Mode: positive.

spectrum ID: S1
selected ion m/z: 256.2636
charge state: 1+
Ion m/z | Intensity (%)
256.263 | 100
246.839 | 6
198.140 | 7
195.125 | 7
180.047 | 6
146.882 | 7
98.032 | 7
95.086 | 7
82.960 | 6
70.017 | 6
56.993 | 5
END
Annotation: Ion formula C16H34NO+; adduct and structure open. This scan alone may not settle the call. Elutes at 182 s.

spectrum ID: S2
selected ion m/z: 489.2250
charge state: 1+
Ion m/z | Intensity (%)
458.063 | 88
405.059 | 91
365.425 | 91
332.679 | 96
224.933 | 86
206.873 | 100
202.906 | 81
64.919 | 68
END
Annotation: Ion formula C28H34NaO6+; adduct and structure open. This ion alone may not settle the call. Some main peaks are unassigned, so the spectrum may be mixed. Elutes at 183 s.

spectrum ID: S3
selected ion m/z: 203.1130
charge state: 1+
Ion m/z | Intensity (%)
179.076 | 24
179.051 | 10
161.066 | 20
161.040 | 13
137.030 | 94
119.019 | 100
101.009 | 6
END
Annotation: Reads as magnesium adduct ion (MgC8H19O4+). Estimated probability 0.80. Elutes at 185 s.

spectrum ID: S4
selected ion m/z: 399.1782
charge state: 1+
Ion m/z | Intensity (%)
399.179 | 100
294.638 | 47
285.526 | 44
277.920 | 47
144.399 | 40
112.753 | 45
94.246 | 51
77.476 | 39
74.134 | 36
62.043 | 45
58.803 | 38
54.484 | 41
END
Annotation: Best ion formula, uncertain: C21H28NaO6+. This ion alone may not settle the call. Some main peaks are unassigned, so the spectrum may be mixed. Elutes at 185 s.

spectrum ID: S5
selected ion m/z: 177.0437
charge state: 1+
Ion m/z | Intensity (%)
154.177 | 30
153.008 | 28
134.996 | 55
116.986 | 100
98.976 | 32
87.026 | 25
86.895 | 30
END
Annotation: Reads as calcium adduct ion (CaC5H13O4+). Estimated probability 0.96. Elutes at 187 s.

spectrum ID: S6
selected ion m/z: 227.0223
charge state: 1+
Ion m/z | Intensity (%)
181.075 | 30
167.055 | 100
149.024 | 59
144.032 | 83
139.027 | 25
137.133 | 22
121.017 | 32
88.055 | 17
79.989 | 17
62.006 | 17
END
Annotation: Reads as siloxane background ion. Estimated probability 0.95. The spectrum may be mixed. Elutes at 187 s.

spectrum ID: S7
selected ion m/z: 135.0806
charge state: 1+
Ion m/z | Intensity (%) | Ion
135.081 | 100 | precursor
107.050 | 95 | C7H7O+ (loss of C2H4)
79.806 | 12 | 
69.811 | 13 | 
END
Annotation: Ion formula C9H11O+; adduct and structure open. This scan alone may not settle the call. Estimated probability 0.98. Elutes at 187 s.
Chance of each structure for C9H10O [M+H]+: anol, CC=Cc1ccc(O)cc1: 11% | 3-methyl-2-oxabicyclo[3.3.1]nona-1(8),5(9),6-triene, CC1Cc2cccc(c2)O1: 6% | Chromane, c1ccc2c(c1)CCCO2: 5% | 2-ethoxybicyclo[4.1.0]hepta-1(6),2,4-triene, CCOc1cccc2c1C2: 4% | something else: 74%

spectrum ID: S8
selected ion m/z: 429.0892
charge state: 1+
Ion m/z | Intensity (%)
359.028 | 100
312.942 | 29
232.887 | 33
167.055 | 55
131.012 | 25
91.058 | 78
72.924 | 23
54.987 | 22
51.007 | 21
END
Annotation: Reads as siloxane background ion. This scan alone may not settle the call. Estimated probability 0.93. Elutes at 187 s.

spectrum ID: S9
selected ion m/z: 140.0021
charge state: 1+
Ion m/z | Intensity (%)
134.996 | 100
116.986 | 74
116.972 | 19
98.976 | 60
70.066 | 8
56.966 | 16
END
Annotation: Reads as inorganic or metal-containing ion. Estimated probability 0.80. Elutes at 188 s.

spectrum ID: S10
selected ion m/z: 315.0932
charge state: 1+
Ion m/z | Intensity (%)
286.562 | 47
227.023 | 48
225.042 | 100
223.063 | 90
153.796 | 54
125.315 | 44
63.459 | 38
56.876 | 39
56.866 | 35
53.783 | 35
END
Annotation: Reads as siloxane background ion. Estimated probability 0.95. Elutes at 188 s.

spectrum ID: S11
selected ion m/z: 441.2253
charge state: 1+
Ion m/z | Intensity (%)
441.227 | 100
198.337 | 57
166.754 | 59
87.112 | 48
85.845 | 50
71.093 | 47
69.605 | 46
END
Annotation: Best ion formula, uncertain: C24H34NaO6+. This scan alone may not settle the call. Some main peaks are unassigned, so the spectrum may be mixed. Elutes at 189 s.

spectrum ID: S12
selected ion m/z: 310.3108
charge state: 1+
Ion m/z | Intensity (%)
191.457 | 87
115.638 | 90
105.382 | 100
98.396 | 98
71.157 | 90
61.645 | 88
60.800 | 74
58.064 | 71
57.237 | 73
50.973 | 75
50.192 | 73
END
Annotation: Best ion formula, uncertain: C20H40NO+. This scan alone may not settle the call. Some main peaks are unassigned, so the spectrum may be mixed. Elutes at 189 s.

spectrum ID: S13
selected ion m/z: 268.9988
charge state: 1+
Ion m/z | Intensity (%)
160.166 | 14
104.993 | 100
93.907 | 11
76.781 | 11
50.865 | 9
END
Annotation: Reads as salt cluster ion (C6H9O6Na4+). This scan alone may not settle the call. Estimated probability 0.95. Elutes at 190 s.

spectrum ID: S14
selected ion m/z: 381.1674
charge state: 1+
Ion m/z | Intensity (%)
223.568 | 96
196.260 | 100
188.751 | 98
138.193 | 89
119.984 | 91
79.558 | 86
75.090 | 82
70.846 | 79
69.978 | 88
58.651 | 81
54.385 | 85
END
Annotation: Best ion formula, uncertain: C21H26NaO5+. Some main peaks are unassigned, so the spectrum may be mixed. Elutes at 191 s.

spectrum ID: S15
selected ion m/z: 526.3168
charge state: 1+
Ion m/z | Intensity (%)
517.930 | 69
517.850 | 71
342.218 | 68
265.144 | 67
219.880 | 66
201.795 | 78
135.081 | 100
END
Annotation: Best ion formula, uncertain: C31H44NO6+. This scan alone may not settle the call. Some main peaks are unassigned, so the spectrum may be mixed. Elutes at 192 s.

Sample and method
Sample origin: Homo sapiens
Instrument: Thermo Scientific Q Exactive Orbitrap
Run details: treatment: intracerebroventricular transplantation of allogeneic neural stem cells; clinical group: secondary progressive multiple sclerosis; method: lipidomics positive mode; time: run-in start (before transplantation); material: cerebrospinal fluid; time group: START
Study: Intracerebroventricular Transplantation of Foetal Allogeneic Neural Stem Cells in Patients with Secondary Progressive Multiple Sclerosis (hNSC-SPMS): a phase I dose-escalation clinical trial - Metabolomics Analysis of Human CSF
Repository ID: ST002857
